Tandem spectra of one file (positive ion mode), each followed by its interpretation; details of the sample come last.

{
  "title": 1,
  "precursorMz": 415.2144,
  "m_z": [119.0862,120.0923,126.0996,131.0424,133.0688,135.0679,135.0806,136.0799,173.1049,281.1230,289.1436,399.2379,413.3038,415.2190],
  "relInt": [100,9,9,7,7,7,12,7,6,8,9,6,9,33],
  "assignment": ["C9H11+","","","","","","C9H11O+","","","","C17H21O4+","","",""]
}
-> C24H31O6+; most likely C24H30O6 as [M+H]+. No structure assigned. A better scan would help confirm this. Eluted at 313 s.

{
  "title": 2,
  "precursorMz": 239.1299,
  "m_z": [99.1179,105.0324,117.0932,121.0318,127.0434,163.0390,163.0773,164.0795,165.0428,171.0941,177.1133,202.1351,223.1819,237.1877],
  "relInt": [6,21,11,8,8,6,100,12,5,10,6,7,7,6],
  "assignment": ["C7H15+","C7H5O+","","","","","C10H11O2+ (C3H8O2 lost)","","","","","","",""]
}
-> C13H19O4+; most likely C13H18O4 as [M+H]+. No structure assigned. A better scan would help confirm this. Eluted at 313 s.
Structure candidates for C13H18O4 [M+H]+, most likely first: 0.30 1-(2-hydroxypropoxy)propan-2-yl benzoate, CC(O)COCC(C)OC(=O)c1ccccc1 | 0.11 3-(3-hydroxypropoxy)propyl benzoate, O=C(OCCCOCCCO)c1ccccc1 | 0.05 2-(2-hydroxypropoxy)propyl benzoate, CC(O)COC(C)COC(=O)c1ccccc1 | 0.05 1-(1-hydroxypropan-2-yloxy)propan-2-yl benzoate, CC(CO)OCC(C)OC(=O)c1ccccc1 | 0.03 2-(1-hydroxypropan-2-yloxy)propyl benzoate, CC(CO)OC(C)COC(=O)c1ccccc1 | 0.46 not listed

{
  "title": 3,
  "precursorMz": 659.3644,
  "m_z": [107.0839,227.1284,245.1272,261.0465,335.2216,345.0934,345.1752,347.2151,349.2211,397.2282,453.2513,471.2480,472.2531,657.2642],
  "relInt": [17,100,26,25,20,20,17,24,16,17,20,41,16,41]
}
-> No formula scored well. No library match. Eluted at 313 s.

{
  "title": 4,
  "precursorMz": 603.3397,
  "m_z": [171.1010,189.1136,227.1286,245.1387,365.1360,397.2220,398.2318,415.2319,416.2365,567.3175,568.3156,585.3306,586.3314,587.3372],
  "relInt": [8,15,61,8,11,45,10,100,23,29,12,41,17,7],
  "assignment": ["C9H15O3+","C9H17O4+","C12H19O4+","C12H21O5+","","C21H33O7+","","C21H35O8+","","C30H47O10+ (2 H2O lost)","","C30H49O11+ (H2O lost)","",""]
}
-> Ion formula probably C30H51O12+. Eluted at 314 s.

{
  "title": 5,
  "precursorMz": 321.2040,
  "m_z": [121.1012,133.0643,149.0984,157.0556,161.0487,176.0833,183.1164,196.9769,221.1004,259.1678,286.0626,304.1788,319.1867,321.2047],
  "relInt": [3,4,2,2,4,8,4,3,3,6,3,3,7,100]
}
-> Neutral losses: NH3 to 304.1788. Tentative formulas, best first: C14H29N2O6+ 0.12. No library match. Eluted at 317 s.

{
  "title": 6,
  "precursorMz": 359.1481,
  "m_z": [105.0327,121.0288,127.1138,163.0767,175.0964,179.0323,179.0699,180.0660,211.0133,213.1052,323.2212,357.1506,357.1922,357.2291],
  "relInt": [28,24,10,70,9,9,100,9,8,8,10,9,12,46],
  "assignment": ["C7H5O+","C7H5O2+","","C10H11O2+","C8H15O4+","C9H7O4+","C10H11O3+","","","","","","",""]
}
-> C20H23O6+; most likely C20H22O6 as [M+H]+. No structure assigned. Eluted at 317 s.

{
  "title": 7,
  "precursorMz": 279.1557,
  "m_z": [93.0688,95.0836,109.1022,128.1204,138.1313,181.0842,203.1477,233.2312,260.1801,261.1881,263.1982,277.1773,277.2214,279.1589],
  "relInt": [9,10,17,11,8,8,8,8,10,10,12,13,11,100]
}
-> By mass alone: 109.1022 C8H13+. No formula scored well. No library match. Eluted at 317 s.

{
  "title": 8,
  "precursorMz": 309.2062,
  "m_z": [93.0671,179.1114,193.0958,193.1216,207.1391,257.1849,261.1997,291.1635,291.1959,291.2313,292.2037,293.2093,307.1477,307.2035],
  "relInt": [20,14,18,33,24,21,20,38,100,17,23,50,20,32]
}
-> Ion formula probably C18H29O4+. Eluted at 320 s.

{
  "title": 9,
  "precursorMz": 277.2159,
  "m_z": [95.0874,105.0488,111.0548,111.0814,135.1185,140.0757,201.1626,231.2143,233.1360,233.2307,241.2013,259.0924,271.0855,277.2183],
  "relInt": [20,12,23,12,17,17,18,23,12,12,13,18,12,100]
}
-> Ion formula probably C18H29O2+. Eluted at 320 s.

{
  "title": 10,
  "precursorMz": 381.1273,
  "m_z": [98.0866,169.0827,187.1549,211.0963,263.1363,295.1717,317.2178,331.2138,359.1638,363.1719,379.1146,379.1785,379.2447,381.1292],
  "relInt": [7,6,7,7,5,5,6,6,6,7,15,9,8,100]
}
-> Ion formula probably C20H22NaO6+. Another ion of the same compound would help confirm this. Eluted at 322 s.

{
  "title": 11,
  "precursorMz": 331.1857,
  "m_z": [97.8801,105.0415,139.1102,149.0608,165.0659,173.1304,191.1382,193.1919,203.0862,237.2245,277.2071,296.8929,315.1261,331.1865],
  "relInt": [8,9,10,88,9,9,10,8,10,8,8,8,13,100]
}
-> Tentative formulas, best first: C15H27N2O6+ 0.09. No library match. Eluted at 323 s.

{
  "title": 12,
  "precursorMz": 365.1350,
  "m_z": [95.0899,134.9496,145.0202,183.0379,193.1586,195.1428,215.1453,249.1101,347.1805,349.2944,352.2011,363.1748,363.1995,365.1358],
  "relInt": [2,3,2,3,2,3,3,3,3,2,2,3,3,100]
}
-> The ion is C20H22NaO5+. Another ion of the same compound would help confirm this. Eluted at 332 s.

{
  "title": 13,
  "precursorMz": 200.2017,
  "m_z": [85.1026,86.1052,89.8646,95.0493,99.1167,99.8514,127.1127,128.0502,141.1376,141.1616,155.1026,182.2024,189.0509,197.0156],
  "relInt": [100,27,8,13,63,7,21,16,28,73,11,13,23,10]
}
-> The ion is C12H26NO+. A better scan would help confirm this. Eluted at 332 s.

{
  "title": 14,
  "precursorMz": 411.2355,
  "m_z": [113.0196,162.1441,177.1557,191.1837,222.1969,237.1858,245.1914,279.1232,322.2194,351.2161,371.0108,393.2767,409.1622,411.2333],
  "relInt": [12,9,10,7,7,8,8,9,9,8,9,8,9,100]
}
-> The ion is C20H36NaO7+. Another ion of the same compound would help confirm this. Eluted at 333 s.

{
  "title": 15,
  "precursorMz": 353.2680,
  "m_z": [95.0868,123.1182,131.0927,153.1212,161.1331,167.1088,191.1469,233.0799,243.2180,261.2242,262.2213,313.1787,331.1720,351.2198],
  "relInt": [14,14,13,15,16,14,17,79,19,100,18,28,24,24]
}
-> By mass alone: 161.1331 C12H17+, 123.1182 C9H15+, 95.0868 C7H11+. No formula scored well. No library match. Eluted at 333 s.

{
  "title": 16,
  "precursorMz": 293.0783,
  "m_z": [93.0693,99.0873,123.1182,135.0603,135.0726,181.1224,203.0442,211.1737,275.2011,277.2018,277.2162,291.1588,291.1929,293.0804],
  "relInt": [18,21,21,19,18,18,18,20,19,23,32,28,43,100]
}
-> By mass alone: 123.1182 C9H15+. No formula scored well. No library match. Eluted at 334 s.

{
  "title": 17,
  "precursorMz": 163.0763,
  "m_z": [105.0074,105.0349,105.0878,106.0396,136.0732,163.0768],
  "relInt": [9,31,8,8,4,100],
  "assignment": ["","C7H5O+ (C3H6O lost)","","","","C10H11O2+ precursor"]
}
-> Ion formula probably C10H11O2+. Possibly formed in the source. Eluted at 335 s.

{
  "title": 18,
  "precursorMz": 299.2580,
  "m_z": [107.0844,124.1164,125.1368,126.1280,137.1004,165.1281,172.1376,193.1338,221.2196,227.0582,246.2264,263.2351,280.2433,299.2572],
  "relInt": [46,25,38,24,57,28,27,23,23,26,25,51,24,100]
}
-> Ion formula probably C18H35O3+. Much of the strong signal is not assigned to this ion. Eluted at 336 s.

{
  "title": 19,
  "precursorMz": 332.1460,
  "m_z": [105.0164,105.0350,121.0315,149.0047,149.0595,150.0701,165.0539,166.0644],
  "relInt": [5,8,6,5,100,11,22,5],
  "assignment": ["","C7H5O+","","","C9H9O2+","","C9H9O3+","C12H8N+"]
}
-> The ion is C18H22NO5+. A better scan would help confirm this. Eluted at 336 s.
Structure candidates for C18H18O5 [M+NH4]+, most likely first: 0.30 Diethylene glycol dibenzoate, O=C(OCCOCCOC(=O)c1ccccc1)c1ccccc1 | 0.70 not listed

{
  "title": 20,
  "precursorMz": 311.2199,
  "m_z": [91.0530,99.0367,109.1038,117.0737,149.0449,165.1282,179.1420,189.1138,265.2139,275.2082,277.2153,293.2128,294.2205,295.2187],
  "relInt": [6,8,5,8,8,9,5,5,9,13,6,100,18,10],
  "assignment": ["C7H7+","","","","","C11H17O+","C12H19O+","C9H17O4+","C17H29O2+ (CH2O2 lost)","","","C18H29O3+ (H2O lost)","",""]
}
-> C18H31O4+; most likely C18H30O4 as [M+H]+. No structure assigned. Eluted at 337 s.

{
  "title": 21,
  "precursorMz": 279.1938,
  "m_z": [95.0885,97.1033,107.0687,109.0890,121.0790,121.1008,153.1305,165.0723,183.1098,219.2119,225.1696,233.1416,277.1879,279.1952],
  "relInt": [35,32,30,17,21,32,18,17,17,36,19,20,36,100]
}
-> Ion formula probably C15H28NaO3+. Another ion of the same compound would help confirm this. Much of the strong signal is not assigned to this ion. Eluted at 339 s.

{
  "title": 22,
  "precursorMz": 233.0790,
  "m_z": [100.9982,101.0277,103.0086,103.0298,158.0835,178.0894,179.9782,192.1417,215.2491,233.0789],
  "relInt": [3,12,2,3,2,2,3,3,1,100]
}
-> [M+Na]+ of C12H10N4, probably C(=NN=Cc1ccccn1)c1ccccn1. Eluted at 340 s.
Structure candidates for C12H10N4 [M+Na]+, most likely first: 0.70 C(=NN=Cc1ccccn1)c1ccccn1 | 0.30 not listed

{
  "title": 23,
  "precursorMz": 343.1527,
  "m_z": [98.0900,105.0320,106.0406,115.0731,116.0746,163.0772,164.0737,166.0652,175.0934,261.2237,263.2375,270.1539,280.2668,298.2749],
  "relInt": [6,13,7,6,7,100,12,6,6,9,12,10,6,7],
  "assignment": ["","C7H5O+","","","","C10H11O2+","","","","","","","",""]
}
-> Tentatively Di(propylene glycol) dibenzoate, CC(COCC(C)OC(=O)c1ccccc1)OC(=O)c1ccccc1 (C20H22O5, [M+H]+). Eluted at 340 s.
Structure candidates for C20H22O5 [M+H]+, most likely first: 0.60 Di(propylene glycol) dibenzoate, CC(COCC(C)OC(=O)c1ccccc1)OC(=O)c1ccccc1 | 0.40 not listed

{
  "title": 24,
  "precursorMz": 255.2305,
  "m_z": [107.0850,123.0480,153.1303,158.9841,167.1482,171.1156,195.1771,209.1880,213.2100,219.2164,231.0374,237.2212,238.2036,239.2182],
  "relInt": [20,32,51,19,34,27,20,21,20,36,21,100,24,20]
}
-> The ion is C16H31O2+. Much of the strong signal is not assigned to this ion. Eluted at 341 s.

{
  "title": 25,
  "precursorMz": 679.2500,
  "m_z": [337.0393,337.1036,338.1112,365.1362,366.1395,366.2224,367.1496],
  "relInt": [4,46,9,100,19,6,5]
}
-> Tentatively 2-(2-benzoyloxyethoxy)ethyl 4-methylbenzoate, Cc1ccc(C(=O)OCCOCCOC(=O)c2ccccc2)cc1 (C19H20O5, [2M+Na]+). Likely class: Benzene and substituted derivatives. Another ion of the same compound would help confirm this. Eluted at 342 s.

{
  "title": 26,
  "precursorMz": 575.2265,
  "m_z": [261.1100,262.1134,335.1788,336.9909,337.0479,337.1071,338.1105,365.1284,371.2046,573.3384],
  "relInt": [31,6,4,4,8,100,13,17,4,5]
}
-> C31H36NaO9+; most likely C31H36O9 as [M+Na]+. No structure assigned. A better scan would help confirm this. Eluted at 343 s.

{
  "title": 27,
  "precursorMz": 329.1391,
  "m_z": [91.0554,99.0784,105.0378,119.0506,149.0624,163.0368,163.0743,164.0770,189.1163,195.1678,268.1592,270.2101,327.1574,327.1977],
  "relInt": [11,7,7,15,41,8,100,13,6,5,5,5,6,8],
  "assignment": ["C7H7+","","","C8H7O+","","","C10H11O2+","","","","","","",""]
}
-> C19H21O5+; most likely C19H20O5 as [M+H]+. No structure assigned. A better scan would help confirm this. Eluted at 346 s.

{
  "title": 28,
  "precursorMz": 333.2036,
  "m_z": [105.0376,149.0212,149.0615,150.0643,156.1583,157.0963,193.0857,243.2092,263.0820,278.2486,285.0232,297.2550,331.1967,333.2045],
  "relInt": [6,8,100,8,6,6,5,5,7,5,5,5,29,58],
  "assignment": ["","","C9H9O2+","","","","C11H13O3+","C18H27+ (C2H2O4 lost)","","","","","","C20H29O4+ precursor"]
}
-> Ion formula probably C20H29O4+. A better scan would help confirm this. Eluted at 347 s.

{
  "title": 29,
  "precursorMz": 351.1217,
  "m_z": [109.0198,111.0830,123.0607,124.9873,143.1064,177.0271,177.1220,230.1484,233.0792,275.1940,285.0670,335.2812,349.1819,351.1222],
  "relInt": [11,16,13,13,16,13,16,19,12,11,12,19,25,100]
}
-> Ion formula probably C19H20NaO5+. Another ion of the same compound would help confirm this. Eluted at 347 s.

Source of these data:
Species: Homo sapiens
Mass spectrometer: maXis
Material: skin swab
Clinical group: deceased
Treatment: decomposition of donor body outdoors
Method: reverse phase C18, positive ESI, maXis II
Extract: 80% methanol
Title: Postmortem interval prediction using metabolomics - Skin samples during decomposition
